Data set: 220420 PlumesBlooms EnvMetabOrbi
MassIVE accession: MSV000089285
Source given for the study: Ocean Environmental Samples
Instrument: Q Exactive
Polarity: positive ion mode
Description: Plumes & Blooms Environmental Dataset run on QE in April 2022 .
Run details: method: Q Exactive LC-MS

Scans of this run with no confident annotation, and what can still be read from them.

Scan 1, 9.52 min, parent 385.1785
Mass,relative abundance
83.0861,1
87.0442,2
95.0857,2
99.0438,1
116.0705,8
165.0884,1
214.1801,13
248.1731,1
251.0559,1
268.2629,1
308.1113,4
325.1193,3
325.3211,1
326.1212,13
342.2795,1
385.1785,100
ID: Small ions: 116.0705 C5H10NO2+, 99.0438 C5H7O2+, 95.0857 C7H11+, 87.0442 C4H7O2+.

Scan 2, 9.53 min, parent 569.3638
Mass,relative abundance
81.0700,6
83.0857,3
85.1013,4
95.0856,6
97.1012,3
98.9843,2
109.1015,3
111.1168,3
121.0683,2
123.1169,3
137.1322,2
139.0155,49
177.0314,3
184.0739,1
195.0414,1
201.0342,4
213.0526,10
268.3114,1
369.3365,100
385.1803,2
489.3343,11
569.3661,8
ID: Small ions: 95.0856 C7H11+, 81.0700 C6H9+.

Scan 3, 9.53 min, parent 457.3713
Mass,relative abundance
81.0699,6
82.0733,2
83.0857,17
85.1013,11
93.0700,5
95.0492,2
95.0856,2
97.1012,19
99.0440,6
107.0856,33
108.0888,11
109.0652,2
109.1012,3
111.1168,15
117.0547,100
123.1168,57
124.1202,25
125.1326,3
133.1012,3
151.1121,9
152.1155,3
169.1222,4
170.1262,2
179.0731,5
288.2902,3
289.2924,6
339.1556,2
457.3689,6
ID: Small ions: 151.1121 C10H15O+, 123.1168 C9H15+, 117.0547 C5H9O3+, 111.1168 C8H15+, 107.0856 C8H11+, 99.0440 C5H7O2+, 97.1012 C7H13+, 85.1013 C6H13+, 83.0857 C6H11+, 81.0699 C6H9+. Tentative formulas, best first: C27H53O3S+ (77% of fragment height).

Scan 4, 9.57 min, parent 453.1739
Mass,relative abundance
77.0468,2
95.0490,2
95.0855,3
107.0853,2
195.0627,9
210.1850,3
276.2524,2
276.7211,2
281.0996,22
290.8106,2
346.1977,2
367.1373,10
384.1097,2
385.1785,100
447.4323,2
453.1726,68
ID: Best ion formula, uncertain: C20H30NaO10+. This ion alone may not settle the call. Much of the strong signal is not assigned to this ion.

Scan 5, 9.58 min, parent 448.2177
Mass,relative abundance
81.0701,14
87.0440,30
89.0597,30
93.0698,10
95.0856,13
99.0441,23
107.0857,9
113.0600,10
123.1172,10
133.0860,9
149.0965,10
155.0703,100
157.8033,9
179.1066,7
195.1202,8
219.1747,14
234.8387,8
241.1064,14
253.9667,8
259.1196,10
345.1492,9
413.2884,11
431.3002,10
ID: Best ion formula, uncertain: C20H34NO10+.
Peaks:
  81.0701 C6H9+
  87.0440 C4H7O2+
  89.0597 C4H9O2+
  93.0698 C7H9+
  95.0856 C7H11+
  99.0441 C5H7O2+
  107.0857 C8H11+
  113.0600 C6H9O2+
  123.1172 C9H15+
  133.0860 C6H13O3+
  149.0965 C10H13O+
  155.0703 C8H11O3+
  179.1066 C11H15O2+
  219.1747 C15H23O+
  241.1064 C12H17O5+

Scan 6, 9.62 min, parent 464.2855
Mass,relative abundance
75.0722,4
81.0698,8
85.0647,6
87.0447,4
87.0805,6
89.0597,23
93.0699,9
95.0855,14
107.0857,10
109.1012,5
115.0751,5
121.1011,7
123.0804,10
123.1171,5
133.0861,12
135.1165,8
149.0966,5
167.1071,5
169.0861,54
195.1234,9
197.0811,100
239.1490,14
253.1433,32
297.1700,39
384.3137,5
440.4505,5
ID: Best ion formula, uncertain: C22H42NO9+.
Peaks:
  81.0698 C6H9+
  85.0647 C5H9O+
  87.0805 C5H11O+
  89.0597 C4H9O2+
  93.0699 C7H9+
  95.0855 C7H11+
  107.0857 C8H11+
  109.1012 C8H13+
  115.0751 C6H11O2+
  121.1011 C9H13+
  123.0804 C8H11O+
  123.1171 C9H15+
  133.0861 C6H13O3+
  135.1165 C10H15+
  149.0966 C10H13O+
  167.1071 C10H15O2+
  169.0861 C9H13O3+
  195.1234 C8H19O5+
  197.0811 C10H13O4+
  239.1490 C10H23O6+
  253.1433 C14H21O4+

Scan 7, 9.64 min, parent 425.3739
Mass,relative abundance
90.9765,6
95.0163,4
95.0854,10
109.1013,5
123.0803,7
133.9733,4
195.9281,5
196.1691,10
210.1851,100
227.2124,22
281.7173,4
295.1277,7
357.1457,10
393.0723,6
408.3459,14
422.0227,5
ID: Best ion formula, uncertain: C25H49N2O3+.
Peaks:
  95.0854 C7H11+
  109.1013 C8H13+
  123.0803 C8H11O+
  196.1691 C12H22NO+
  210.1851 C13H24NO+
  227.2124 C13H27N2O+

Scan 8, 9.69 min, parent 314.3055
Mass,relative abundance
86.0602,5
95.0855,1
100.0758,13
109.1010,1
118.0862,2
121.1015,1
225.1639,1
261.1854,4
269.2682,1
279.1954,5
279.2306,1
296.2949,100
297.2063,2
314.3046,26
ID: A weak lead: SPB 19:1;O2, C19H39NO2, [M+H]+.
Peaks:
  86.0602 C4H8NO+
  100.0758 C5H10NO+
  296.2949 C19H38NO+ (loss of H2O)
  314.3046 precursor

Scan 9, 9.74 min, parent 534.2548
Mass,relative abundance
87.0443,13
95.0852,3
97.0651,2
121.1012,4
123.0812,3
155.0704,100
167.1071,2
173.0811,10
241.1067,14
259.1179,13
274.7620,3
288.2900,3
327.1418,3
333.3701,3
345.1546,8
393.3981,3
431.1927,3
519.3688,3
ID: [M+NH4]+ of C24H36O12; best candidate, uncertain: CC1CC(=O)OC(C)CC(=O)OC(C)CC(=O)OC(C)CC(=O)OC(C)CC(=O)OC(C)CC(=O)O1.
Peaks:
  87.0443 C4H7O2+
  121.1012 C9H13+
  155.0704 C8H11O3+
  173.0811 C8H13O4+
  241.1067 C12H17O5+
  259.1179 C12H19O6+
  345.1546 C16H25O8+
Structure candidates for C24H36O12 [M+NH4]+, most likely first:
  CC1CC(=O)OC(C)CC(=O)OC(C)CC(=O)OC(C)CC(=O)OC(C)CC(=O)OC(C)CC(=O)O1 (0.60)
  CCC1OC(=O)C(CC)OC(=O)C(CC)OC(=O)C(CC)OC(=O)C(CC)OC(=O)C(CC)OC1=O (0.09)
  not listed (0.31)

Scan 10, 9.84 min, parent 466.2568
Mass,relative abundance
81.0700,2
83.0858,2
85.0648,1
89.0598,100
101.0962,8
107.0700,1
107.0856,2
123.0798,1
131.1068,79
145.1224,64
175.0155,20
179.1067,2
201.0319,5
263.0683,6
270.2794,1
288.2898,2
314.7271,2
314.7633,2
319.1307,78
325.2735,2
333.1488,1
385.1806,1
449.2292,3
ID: Best ion formula, uncertain: C21H41NO8P+. This ion alone may not settle the call.
Peaks:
  89.0598 C4H9O2+
  101.0962 C6H13O+
  131.1068 C7H15O2+
  145.1224 C8H17O2+
  175.0155 C6H8O4P+
  201.0319 C8H10O4P+
  263.0683 C10H16O6P+
  319.1307 C14H24O6P+

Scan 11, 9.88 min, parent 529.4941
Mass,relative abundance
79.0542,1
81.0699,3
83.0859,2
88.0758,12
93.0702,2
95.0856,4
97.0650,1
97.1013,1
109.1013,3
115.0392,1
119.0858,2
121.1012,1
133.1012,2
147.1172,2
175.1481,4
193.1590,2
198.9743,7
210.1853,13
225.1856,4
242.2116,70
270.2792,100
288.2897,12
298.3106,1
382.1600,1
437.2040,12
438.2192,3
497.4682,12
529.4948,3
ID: Best ion formula, uncertain: C31H65N2O4+.
Peaks:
  88.0758 C4H10NO+
  95.0856 C7H11+
  175.1481 C13H19+
  210.1853 C13H24NO+
  242.2116 C14H28NO2+
  270.2792 C17H36NO+
  288.2897 C17H38NO2+
  497.4682 C30H61N2O3+ (loss of CH4O)
  529.4948 precursor

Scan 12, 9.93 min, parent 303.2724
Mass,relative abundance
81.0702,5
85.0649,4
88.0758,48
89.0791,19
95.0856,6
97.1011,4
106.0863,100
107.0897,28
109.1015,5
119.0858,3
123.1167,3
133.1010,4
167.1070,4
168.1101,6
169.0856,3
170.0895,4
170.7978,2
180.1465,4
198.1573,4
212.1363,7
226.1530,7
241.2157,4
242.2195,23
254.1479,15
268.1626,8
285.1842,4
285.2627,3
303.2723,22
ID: Ion C17H36NO3+, likely [M+H]+ of C17H35NO3; structure open. Class: Fatty Acyls. What was isolated is the M+1 isotope of that ion.

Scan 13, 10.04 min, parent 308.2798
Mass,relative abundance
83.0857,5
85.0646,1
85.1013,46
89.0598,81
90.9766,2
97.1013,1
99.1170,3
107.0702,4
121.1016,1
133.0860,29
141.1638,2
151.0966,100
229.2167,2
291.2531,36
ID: [M+NH4]+ of C16H34O4; a weak lead is 2-[2-(2-decoxyethoxy)ethoxy]ethanol, CCCCCCCCCCOCCOCCOCCO or something close to it.
Peaks:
  83.0857 C6H11+
  85.1013 C6H13+
  107.0702 C4H11O3+
  151.0966 C6H15O4+
  291.2531 C16H35O4+ (loss of NH3)
Structure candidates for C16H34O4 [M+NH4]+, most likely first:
  2-[2-(2-decoxyethoxy)ethoxy]ethanol, CCCCCCCCCCOCCOCCOCCO (0.56)
  2-[2-[2-(8-methylnonoxy)ethoxy]ethoxy]ethanol, CC(C)CCCCCCCOCCOCCOCCO (0.11)
  not listed (0.33)

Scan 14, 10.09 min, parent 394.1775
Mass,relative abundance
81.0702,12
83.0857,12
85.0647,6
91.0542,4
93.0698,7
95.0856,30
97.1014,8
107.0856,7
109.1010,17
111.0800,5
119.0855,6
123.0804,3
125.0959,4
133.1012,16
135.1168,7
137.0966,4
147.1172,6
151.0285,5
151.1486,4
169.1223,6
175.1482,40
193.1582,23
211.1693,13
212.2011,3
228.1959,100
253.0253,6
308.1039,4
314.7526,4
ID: Small ions: 169.1223 C10H17O2+, 147.1172 C11H15+, 135.1168 C10H15+, 133.1012 C10H13+, 119.0855 C9H11+, 111.0800 C7H11O+, 109.1010 C8H13+, 107.0856 C8H11+, 97.1014 C7H13+, 95.0856 C7H11+, 93.0698 C7H9+, 85.0647 C5H9O+, 83.0857 C6H11+, 81.0702 C6H9+. Tentative formulas, best first: C20H29NO5P+ (94% of fragment height).

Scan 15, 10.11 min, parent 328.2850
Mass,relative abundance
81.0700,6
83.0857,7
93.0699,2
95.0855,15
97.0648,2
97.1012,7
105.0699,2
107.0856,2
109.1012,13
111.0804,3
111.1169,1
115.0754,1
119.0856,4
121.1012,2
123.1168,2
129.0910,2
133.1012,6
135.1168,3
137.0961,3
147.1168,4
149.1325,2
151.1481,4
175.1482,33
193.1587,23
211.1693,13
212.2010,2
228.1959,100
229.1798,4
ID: Tentative formulas, best first: C19H38NO3+ (92% of fragment height). The first would be C19H37NO3 as [M+H]+. Under C19H38NO3+: peaks explained: 228.1959 C13H26NO2+, 211.1693 C13H23O2+, 175.1482 C13H19+, 133.1012 C10H13+, 119.0856 C9H11+, 109.1012 C8H13+, 97.1012 C7H13+, 95.0855 C7H11+, 83.0857 C6H11+, 81.0700 C6H9+.
